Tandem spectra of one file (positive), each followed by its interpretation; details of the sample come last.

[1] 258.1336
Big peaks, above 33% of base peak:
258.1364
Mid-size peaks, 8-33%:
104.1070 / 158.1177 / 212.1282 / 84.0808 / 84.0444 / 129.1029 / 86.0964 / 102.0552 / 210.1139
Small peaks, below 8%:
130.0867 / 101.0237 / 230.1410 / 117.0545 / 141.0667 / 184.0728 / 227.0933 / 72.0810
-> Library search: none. Tentative formulas, best first: C12H20NO5+ (72% of fragment height). If right, neutral C12H19NO5, [M+H]+. Assuming C12H20NO5+: peaks explained: 212.1282 C11H18NO3+, 158.1177 C8H16NO2+, 130.0867 C6H12NO2+, 117.0545 C5H9O3+, 104.1070 C5H14NO+, 102.0552 C4H8NO2+, 101.0237 C4H5O3+, 86.0964 C5H12N+, 84.0808 C5H10N+, 84.0444 C4H6NO+, 72.0810 C4H10N+. Neutral losses: CH2O2 to 212.1282. The spectrum may be mixed. Elutes at 147 s. CE 32.

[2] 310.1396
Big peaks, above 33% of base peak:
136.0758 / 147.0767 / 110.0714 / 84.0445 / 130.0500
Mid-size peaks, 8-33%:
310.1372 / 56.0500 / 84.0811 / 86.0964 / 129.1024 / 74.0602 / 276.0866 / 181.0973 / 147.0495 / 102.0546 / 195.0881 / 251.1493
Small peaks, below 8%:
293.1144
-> [M+H]+ of C14H19N3O5; a weak lead is tyrosylglutamine, NC(=O)CCC(NC(=O)C(N)Cc1ccc(O)cc1)C(=O)O or something close to it. Likely class: Carboxylic acids and derivatives. Confidence 0.60. The spectrum may be mixed. Elutes at 148 s. CE 32.
Assigned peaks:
  m/z 310.1372 precursor
  m/z 293.1144 C14H17N2O5+ (loss of NH3)
  m/z 181.0973 C9H13N2O2+
  m/z 147.0767 C5H11N2O3+
  m/z 136.0758 C8H10NO+
  m/z 130.0500 C5H8NO3+
  m/z 129.1024 C6H13N2O+
  m/z 110.0714 C5H8N3+
  m/z 102.0546 C4H8NO2+
  m/z 86.0964 C5H12N+
  m/z 84.0811 C5H10N+
  m/z 84.0445 C4H6NO+
  m/z 74.0602 C3H8NO+
  m/z 56.0500 C3H6N+
Structure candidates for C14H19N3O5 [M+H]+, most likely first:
  tyrosylglutamine, NC(=O)CCC(NC(=O)C(N)Cc1ccc(O)cc1)C(=O)O: 60%
  other: 40%

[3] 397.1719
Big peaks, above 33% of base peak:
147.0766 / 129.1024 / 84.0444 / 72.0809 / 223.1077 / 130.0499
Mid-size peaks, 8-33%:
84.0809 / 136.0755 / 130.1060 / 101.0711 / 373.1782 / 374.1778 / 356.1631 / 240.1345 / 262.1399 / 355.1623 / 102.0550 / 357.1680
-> [M+H]+ of C17H24N4O7; a weak lead is Ser-Tyr-Gln, NC(=O)CCC(NC(=O)C(Cc1ccc(O)cc1)NC(=O)C(N)CO)C(=O)O or something close to it. Confidence 0.51. The spectrum may be mixed. Elutes at 145 s. CE 32.
Assigned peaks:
  m/z 355.1623 C15H23N4O6+ (loss of C2H2O)
  m/z 262.1399 C10H20N3O5+
  m/z 240.1345 C11H18N3O3+
  m/z 223.1077 C11H15N2O3+
  m/z 147.0766 C5H11N2O3+
  m/z 136.0755 C8H10NO+
  m/z 130.0499 C5H8NO3+
  m/z 129.1024 C6H13N2O+
  m/z 102.0550 C4H8NO2+
  m/z 101.0711 C4H9N2O+
  m/z 84.0809 C5H10N+
  m/z 84.0444 C4H6NO+
  m/z 72.0809 C4H10N+

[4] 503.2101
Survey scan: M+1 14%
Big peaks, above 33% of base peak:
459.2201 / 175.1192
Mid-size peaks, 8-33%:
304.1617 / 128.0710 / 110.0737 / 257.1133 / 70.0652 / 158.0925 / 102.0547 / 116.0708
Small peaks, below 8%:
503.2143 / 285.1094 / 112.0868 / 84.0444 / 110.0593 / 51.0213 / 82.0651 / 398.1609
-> Ion formula probably C19H31N6O10+. Confidence 0.61. Elutes at 149 s. CE 32.
Assigned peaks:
  m/z 503.2143 precursor
  m/z 459.2201 C18H31N6O8+ (loss of CO2)
  m/z 304.1617 C11H22N5O5+
  m/z 257.1133 C11H17N2O5+
  m/z 175.1192 C6H15N4O2+
  m/z 158.0925 C6H12N3O2+
  m/z 128.0710 C6H10NO2+
  m/z 116.0708 C5H10NO2+
  m/z 112.0868 C5H10N3+
  m/z 110.0593 C6H8NO+
  m/z 102.0547 C4H8NO2+
  m/z 84.0444 C4H6NO+
  m/z 70.0652 C4H8N+

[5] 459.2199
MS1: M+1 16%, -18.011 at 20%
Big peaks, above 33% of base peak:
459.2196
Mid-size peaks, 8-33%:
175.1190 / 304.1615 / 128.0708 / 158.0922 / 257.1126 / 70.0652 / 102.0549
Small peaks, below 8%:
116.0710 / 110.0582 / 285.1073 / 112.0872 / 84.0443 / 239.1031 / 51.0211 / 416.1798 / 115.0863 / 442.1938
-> Ion C18H31N6O8+, likely [M+H]+ of C18H30N6O8; structure open. Confidence 0.88. Elutes at 144 s. CE 32.
Assigned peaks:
  m/z 459.2196 precursor
  m/z 442.1938 C18H28N5O8+ (loss of NH3)
  m/z 304.1615 C11H22N5O5+
  m/z 257.1126 C11H17N2O5+
  m/z 239.1031 C11H15N2O4+
  m/z 175.1190 C6H15N4O2+
  m/z 158.0922 C6H12N3O2+
  m/z 128.0708 C6H10NO2+
  m/z 116.0710 C5H10NO2+
  m/z 115.0863 C5H11N2O+
  m/z 112.0872 C5H10N3+
  m/z 110.0582 C4H6N4+•
  m/z 102.0549 C4H8NO2+
  m/z 84.0443 C4H6NO+
  m/z 70.0652 C4H8N+

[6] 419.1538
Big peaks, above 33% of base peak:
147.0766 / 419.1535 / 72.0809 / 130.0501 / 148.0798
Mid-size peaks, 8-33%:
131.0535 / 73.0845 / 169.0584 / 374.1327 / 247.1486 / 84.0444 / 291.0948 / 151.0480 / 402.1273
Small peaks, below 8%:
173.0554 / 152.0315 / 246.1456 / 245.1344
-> Ion C17H24N4NaO7+, likely [M+Na]+ of C17H24N4O7; structure open. Another ion of the same compound would help confirm this. Confidence 0.86. The spectrum may be mixed. Elutes at 145 s. CE 32.
Assigned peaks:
  m/z 419.1535 precursor
  m/z 402.1273 C17H21N3NaO7+ (loss of NH3)
  m/z 374.1327 C16H21N3NaO6+ (loss of CH3NO)
  m/z 246.1456 C10H20N3O4+
  m/z 173.0554 C6H9N2O4+
  m/z 169.0584 C5H10N2NaO3+
  m/z 152.0315 C5H7NNaO3+
  m/z 151.0480 C5H8N2NaO2+
  m/z 147.0766 C5H11N2O3+
  m/z 130.0501 C5H8NO3+
  m/z 84.0444 C4H6NO+
  m/z 72.0809 C4H10N+

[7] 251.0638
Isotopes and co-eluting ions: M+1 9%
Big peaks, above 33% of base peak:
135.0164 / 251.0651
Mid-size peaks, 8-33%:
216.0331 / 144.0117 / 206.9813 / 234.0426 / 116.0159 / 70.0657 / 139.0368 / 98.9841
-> [M+Na]+ of C9H12N2O5; a weak lead is deoxyuridine, O=c1ccn(C2CC(O)C(CO)O2)c(=O)[nH]1 or something close to it. Confidence 0.64. Elutes at 149 s. CE 32.
Assigned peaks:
  m/z 251.0651 precursor
  m/z 139.0368 C5H8NaO3+
  m/z 135.0164 C4H4N2NaO2+
  m/z 70.0657 C4H8N+
Structure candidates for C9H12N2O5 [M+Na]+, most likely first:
  deoxyuridine, O=c1ccn(C2CC(O)C(CO)O2)c(=O)[nH]1: 22%
  CC1OC(n2ccc(=O)[nH]c2=O)C(O)C1O: 4%
  other: 74%

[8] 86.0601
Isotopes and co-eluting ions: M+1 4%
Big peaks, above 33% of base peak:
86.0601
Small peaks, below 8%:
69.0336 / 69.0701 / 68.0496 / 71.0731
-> [M+H]+ of C4H7NO; a weak lead is 2-Pyrrolidinone, OC1=NCCC1 or something close to it. Confidence 0.64. Elutes at 152 s. CE 32.
Assigned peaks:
  m/z 86.0601 precursor
  m/z 69.0336 C4H5O+ (loss of NH3)
  m/z 68.0496 C4H6N+ (loss of H2O)
Structure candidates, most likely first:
  2-Pyrrolidinone, OC1=NCCC1 as [M+H]+: 32%
  gamma-Aminobutyric acid, NCCCC(=O)O as [M+H-H2O]+: 5%
  other: 63%

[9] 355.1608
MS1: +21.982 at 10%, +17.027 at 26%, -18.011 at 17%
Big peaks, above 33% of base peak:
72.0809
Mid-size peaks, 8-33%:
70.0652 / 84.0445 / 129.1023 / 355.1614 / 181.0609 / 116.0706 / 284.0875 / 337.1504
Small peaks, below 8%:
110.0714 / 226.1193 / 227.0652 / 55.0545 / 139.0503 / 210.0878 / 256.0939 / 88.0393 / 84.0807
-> Ion C15H23N4O6+, likely [M+H]+ of C15H22N4O6; structure open. Confidence 0.76. Elutes at 147 s. CE 32.
Assigned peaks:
  m/z 355.1614 precursor
  m/z 337.1504 C15H21N4O5+ (loss of H2O)
  m/z 284.0875 C11H14N3O6+ (loss of C4H9N)
  m/z 256.0939 C10H14N3O5+ (loss of C5H9NO)
  m/z 226.1193 C10H16N3O3+
  m/z 210.0878 C9H12N3O3+
  m/z 181.0609 C8H9N2O3+
  m/z 139.0503 C6H7N2O2+
  m/z 129.1023 C6H13N2O+
  m/z 116.0706 C5H10NO2+
  m/z 110.0714 C5H8N3+
  m/z 88.0393 C3H6NO2+
  m/z 84.0807 C5H10N+
  m/z 84.0445 C4H6NO+
  m/z 72.0809 C4H10N+
  m/z 70.0652 C4H8N+
  m/z 55.0545 C4H7+

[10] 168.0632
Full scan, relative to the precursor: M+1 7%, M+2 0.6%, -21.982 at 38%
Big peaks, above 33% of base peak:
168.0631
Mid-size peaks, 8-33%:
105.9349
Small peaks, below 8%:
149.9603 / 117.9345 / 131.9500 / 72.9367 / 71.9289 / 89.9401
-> Likely inorganic or metal-containing ion. This scan alone may not settle the call. Confidence 0.78. Elutes at 152 s. CE 32.

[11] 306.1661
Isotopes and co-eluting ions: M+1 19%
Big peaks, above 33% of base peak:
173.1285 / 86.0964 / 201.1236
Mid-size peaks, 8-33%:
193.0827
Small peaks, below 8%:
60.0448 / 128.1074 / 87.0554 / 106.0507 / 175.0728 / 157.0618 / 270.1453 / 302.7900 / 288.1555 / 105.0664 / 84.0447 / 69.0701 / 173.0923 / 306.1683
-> Ion C12H24N3O6+, likely [M+H]+ of C12H23N3O6; structure open. Likely class: Polypeptides. Confidence 0.98. Elutes at 148 s. CE 32.
Assigned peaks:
  m/z 306.1683 precursor
  m/z 201.1236 C9H17N2O3+
  m/z 193.0827 C6H13N2O5+
  m/z 173.1285 C8H17N2O2+
  m/z 128.1074 C7H14NO+
  m/z 106.0507 C3H8NO3+
  m/z 87.0554 C3H7N2O+
  m/z 86.0964 C5H12N+
  m/z 60.0448 C2H6NO+
Structure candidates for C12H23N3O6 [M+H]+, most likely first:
  Ser-Leu-Ser, CC(C)CC(NC(=O)C(N)CO)C(=O)NC(CO)C(=O)O: 16%
  Ser-Ile-Ser, CCC(C)C(NC(=O)C(N)CO)C(=O)NC(CO)C(=O)O: 4%
  other: 80%

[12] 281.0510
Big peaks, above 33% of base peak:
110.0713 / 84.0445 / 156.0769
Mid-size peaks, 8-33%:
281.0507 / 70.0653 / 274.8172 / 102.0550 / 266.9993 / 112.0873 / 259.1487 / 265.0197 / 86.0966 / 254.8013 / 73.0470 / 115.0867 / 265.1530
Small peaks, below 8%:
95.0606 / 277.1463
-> Likely siloxane background ion. This scan alone may not settle the call. Confidence 0.93. The spectrum may be mixed. Elutes at 148 s. CE 32.

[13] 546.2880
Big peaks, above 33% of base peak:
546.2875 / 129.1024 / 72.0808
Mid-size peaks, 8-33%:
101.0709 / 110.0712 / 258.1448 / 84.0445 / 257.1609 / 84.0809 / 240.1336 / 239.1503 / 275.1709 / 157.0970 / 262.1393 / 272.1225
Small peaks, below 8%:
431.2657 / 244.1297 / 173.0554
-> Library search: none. No formula scored well. Low-mass fragments fit 173.0554 C6H9N2O4+, 157.0970 C7H13N2O2+, 129.1024 C6H13N2O+, 110.0712 C5H8N3+, 101.0709 C4H9N2O+, 84.0809 C5H10N+, 84.0445 C4H6NO+, 72.0808 C4H10N+. Often a marker: 110.0712 (histidine immonium), 84.0809 (lysine or pipecolate immonium), 84.0445 (glutamate or glutamine fragment); isomers are possible. The spectrum may be mixed. Elutes at 147 s. CE 32.

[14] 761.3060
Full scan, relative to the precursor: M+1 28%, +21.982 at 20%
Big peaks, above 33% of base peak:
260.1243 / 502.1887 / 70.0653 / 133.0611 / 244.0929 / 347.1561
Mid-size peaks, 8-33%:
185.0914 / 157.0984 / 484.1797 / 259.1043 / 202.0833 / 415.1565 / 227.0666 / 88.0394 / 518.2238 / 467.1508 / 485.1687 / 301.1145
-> Ion C28H45N10O15+, likely [M+H]+ of C28H44N10O15; structure open. Likely class: Polypeptides. Confidence 0.83. Elutes at 145 s. CE 32.
Assigned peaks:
  m/z 484.1797 C18H26N7O9+
  m/z 301.1145 C11H17N4O6+
  m/z 260.1243 C10H18N3O5+
  m/z 244.0929 C9H14N3O5+
  m/z 227.0666 C9H11N2O5+
  m/z 185.0914 C8H13N2O3+
  m/z 133.0611 C4H9N2O3+
  m/z 88.0394 C3H6NO2+
  m/z 70.0653 C4H8N+
Structure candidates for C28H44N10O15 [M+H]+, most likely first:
  NC(=O)CCC(NC(=O)C(N)CC(=O)O)C(=O)NCC(=O)NC(CC(N)=O)C(=O)NC(CO)C(=O)N1CCCC1C(=O)NC(CO)C(=O)NCC(=O)O (in silico): 11%
  other: 89%

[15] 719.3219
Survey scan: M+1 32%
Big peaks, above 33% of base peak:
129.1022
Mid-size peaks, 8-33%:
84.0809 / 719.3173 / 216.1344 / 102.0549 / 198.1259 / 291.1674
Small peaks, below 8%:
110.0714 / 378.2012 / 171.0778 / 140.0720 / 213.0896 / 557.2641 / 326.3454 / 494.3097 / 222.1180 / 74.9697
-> Ion formula probably C28H47N8O14+. Confidence 0.58. Elutes at 151 s. CE 32.
Assigned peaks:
  m/z 719.3173 precursor
  m/z 216.1344 C9H18N3O3+
  m/z 129.1022 C6H13N2O+
  m/z 110.0714 C5H8N3+
  m/z 102.0549 C4H8NO2+
  m/z 84.0809 C5H10N+

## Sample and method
Mass spectrometer: Thermo Q Exactive HF-X Orbitrap
Preparation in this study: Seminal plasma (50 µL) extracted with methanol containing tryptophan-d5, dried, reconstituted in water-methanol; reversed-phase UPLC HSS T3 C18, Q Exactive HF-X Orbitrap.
Sample metadata: run type: pooled QC; chromatography: Reversed phase; Acquity UPLC HSS T3 C18 (100 x 2.1mm, 1.8um); material: Seminal plasma
Dataset: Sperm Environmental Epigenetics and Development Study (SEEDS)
